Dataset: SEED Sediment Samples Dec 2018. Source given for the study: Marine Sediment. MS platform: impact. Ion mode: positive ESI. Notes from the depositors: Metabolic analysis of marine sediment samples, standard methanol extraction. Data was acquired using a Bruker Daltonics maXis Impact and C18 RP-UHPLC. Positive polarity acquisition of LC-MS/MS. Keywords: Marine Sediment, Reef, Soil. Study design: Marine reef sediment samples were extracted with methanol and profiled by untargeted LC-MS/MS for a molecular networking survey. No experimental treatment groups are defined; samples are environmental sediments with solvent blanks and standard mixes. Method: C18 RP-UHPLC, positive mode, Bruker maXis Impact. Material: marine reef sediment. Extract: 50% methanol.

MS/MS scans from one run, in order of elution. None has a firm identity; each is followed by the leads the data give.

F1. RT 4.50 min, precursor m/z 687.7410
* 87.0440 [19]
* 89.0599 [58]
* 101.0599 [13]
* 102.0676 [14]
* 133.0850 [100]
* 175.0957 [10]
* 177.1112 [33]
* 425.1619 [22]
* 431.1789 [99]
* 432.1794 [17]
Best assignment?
Low-mass fragments fit 133.0850 C6H13O3+, 89.0599 C4H9O2+, 87.0440 C4H7O2+. Often a marker: 133.0850 (polyethylene glycol unit), 89.0599 (polyethylene glycol unit); isomers are possible.

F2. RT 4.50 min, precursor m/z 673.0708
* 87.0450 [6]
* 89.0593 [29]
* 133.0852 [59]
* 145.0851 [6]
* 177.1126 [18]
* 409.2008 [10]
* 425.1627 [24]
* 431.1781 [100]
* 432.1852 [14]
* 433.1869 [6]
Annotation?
Low-mass fragments fit 145.0851 C7H13O3+, 133.0852 C6H13O3+, 89.0593 C4H9O2+. Often a marker: 133.0852 (polyethylene glycol unit), 89.0593 (polyethylene glycol unit); isomers are possible.

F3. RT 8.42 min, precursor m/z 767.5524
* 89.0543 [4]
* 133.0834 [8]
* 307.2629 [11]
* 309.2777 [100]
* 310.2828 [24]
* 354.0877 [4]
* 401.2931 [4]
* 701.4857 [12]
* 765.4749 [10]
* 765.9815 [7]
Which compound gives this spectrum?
Ion formula probably C40H79O13+. Another ion of the same compound would help confirm this. Confidence 0.53.
Fragment ions: 309.2777 C20H37O2+ | 307.2629 C20H35O2+

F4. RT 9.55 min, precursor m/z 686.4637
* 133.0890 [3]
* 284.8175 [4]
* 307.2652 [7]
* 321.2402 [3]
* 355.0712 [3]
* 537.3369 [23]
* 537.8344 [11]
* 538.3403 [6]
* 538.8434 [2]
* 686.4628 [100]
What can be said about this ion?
Not annotated.
